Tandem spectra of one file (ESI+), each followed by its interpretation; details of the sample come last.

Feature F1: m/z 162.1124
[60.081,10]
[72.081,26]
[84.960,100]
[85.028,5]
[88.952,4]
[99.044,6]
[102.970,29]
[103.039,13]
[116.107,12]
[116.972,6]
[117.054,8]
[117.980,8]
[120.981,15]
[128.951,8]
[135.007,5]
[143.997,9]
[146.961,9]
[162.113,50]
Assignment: The ion is C7H16NO3+. This scan alone may not settle the call. Some main peaks are unassigned, so the spectrum may be mixed. It comes off at 16 s.

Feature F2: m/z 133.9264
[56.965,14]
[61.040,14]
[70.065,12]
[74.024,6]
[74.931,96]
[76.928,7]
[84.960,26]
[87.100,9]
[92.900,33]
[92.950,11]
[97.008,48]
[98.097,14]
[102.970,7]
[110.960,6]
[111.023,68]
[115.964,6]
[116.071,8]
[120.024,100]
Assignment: Formula: undetermined. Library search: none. It comes off at 17 s.

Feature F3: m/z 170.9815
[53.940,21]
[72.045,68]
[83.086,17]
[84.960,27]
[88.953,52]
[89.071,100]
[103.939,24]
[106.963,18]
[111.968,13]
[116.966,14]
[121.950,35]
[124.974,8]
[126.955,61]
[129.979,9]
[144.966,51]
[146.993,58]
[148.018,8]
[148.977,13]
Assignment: Reads as inorganic or metal-containing ion. Estimated probability 0.80. It comes off at 19 s.

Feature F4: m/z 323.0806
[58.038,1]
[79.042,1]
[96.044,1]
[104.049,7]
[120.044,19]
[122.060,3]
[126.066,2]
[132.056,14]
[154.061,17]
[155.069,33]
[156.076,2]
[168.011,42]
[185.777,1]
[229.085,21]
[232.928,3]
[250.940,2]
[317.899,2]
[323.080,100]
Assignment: Tentative formulas, best first: C13H15N4O4S+ 0.72. If right, neutral C13H14N4O4S, [M+H]+. Assuming C13H15N4O4S+: peaks explained: 168.011 C7H6NO2S+, 156.076 C6H10N3O2+, 154.061 C6H8N3O2+, 132.056 C7H6N3+, 126.066 C5H8N3O+, 122.060 C7H8NO+, 120.044 C7H6NO+, 104.049 C7H6N+. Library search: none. It comes off at 218 s.

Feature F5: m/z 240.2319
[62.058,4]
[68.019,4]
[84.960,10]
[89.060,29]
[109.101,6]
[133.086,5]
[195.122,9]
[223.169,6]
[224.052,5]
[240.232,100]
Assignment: Tentative composition C15H30NO+. This scan alone may not settle the call. It comes off at 297 s.

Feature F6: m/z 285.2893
[86.096,3]
[183.174,4]
[240.232,100] C15H30NO+
[241.235,10]
[285.290,57] C17H37N2O+ (precursor)
Assignment: Tentatively N-[3-(Dimethylamino)propyl]dodecanamide, CCCCCCCCCCCC(=O)NCCCN(C)C or a related isomer (C17H36N2O, [M+H]+). Estimated probability 0.52. It comes off at 303 s.
Structure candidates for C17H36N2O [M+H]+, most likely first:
- N-[3-(Dimethylamino)propyl]dodecanamide, CCCCCCCCCCCC(=O)NCCCN(C)C (0.52)
- N-[3-(ethylamino)propyl]dodecanamide, CCCCCCCCCCCC(=O)NCCCNCC (0.07)
- N-[2-(dimethylamino)ethyl]tridecanamide, CCCCCCCCCCCCC(=O)NCCN(C)C (0.07)
- other (0.34)

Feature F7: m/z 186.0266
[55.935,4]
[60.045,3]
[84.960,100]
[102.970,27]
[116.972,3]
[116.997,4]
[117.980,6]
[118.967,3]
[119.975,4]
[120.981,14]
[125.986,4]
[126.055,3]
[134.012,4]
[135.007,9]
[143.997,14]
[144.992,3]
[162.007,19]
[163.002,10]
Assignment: Reads as inorganic or metal-containing ion. Estimated probability 0.80. It comes off at 308 s.

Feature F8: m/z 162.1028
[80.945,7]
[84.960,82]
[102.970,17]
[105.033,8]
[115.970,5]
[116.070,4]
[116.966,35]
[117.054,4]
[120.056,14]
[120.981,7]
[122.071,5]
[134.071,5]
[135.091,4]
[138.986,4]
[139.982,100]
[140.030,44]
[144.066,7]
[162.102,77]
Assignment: Reads as inorganic or metal-containing ion. This scan alone may not settle the call. Estimated probability 0.78. It comes off at 311 s.

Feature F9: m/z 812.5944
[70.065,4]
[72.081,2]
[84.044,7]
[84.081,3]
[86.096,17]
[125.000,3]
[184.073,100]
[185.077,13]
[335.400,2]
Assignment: Formula: undetermined. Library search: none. It comes off at 335 s.

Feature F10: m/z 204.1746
[60.045,3]
[72.987,2]
[96.019,2]
[99.131,2]
[106.065,100] C7H8N+
[108.036,2]
[113.964,51]
[131.974,26]
[139.982,3]
[154.990,6]
[176.972,3]
[204.175,40] C14H22N+ (precursor)
Assignment: Tentative composition C14H22N+. This spectrum alone may not be enough to confirm it. Estimated probability 0.83. It comes off at 376 s.

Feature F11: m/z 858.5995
[71.086,9] C5H11+
[86.096,48] C5H12N+
[109.101,7] C8H13+
[146.982,100] C2H5NaO4P+
[203.932,8]
[266.845,7]
[277.275,7]
[283.018,29]
[313.273,9] C19H37O3+
[368.290,7]
[394.212,8] C19H34NNaO4P+
[675.538,9] C45H71O4+
Assignment: Tentative composition C48H86NNaO8P+. Estimated probability 0.54. It comes off at 443 s.

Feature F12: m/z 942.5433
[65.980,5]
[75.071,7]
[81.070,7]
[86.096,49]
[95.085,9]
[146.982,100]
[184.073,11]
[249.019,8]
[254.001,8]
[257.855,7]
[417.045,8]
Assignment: Formula: undetermined. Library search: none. It comes off at 458 s.

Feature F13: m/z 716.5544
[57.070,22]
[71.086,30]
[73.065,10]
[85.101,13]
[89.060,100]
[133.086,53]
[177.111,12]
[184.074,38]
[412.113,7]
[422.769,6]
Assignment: Formula: undetermined. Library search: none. It comes off at 467 s.

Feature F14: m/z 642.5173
[56.045,3]
[57.070,27] C4H9+
[64.978,4]
[71.086,25] C5H11+
[73.065,6] C4H9O+
[85.101,7] C6H13+
[89.060,100] C4H9O2+
[109.067,4]
[117.091,5] C6H13O2+
[133.086,45] C6H13O3+
[177.112,5] C8H17O4+
[326.030,4]
[336.398,5]
[472.920,4]
Assignment: Tentatively CCCCCCCCCCCCCCCOCCOCCOCCOCCOCCOCCOCCOCCOCCO or a related isomer (C33H68O10, [M+NH4]+). Likely class: Organooxygen compounds. Estimated probability 0.58. It comes off at 492 s.
Structure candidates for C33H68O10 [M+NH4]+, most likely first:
- CCCCCCCCCCCCCCCOCCOCCOCCOCCOCCOCCOCCOCCOCCO (0.58)
- other (0.42)

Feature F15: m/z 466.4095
[51.063,3]
[57.070,20] C4H9+
[69.071,3]
[71.086,23] C5H11+
[85.101,18] C6H13+
[89.060,100]
[97.101,5] C7H13+
[133.086,46]
[142.990,3]
[151.096,4] C6H15O4+
[170.090,3]
[177.112,14]
[239.149,24] C10H23O6+
[249.957,3]
[449.384,16] C25H53O6+
[460.705,4]
Assignment: Tentatively CCCCCCCCCCCCCCCOCCOCCOCCOCCOCCO or a related isomer (C25H52O6, [M+NH4]+). Likely class: Organooxygen compounds. Estimated probability 0.57. It comes off at 498 s.
Structure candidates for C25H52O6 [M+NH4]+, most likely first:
- CCCCCCCCCCCCCCCOCCOCCOCCOCCOCCO (0.57)
- other (0.43)

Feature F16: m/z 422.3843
[57.070,27] C4H9+
[71.086,24] C5H11+
[85.101,17] C6H13+
[86.097,7]
[89.060,100]
[90.977,4]
[107.070,4] C4H11O3+
[133.086,43]
[157.192,4]
[177.112,5]
[195.123,29] C8H19O5+
[274.951,4]
[322.283,4]
[405.357,22] C23H49O5+
Assignment: Tentatively 2-[2-[2-(2-pentadecoxyethoxy)ethoxy]ethoxy]ethanol, CCCCCCCCCCCCCCCOCCOCCOCCOCCO or a related isomer (C23H48O5, [M+NH4]+). Likely class: Organooxygen compounds. Estimated probability 0.53. It comes off at 500 s.
Structure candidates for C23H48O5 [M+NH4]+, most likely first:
- 2-[2-[2-(2-pentadecoxyethoxy)ethoxy]ethoxy]ethanol, CCCCCCCCCCCCCCCOCCOCCOCCOCCO (0.41)
- other (0.59)

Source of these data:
Sample: blank or medium control
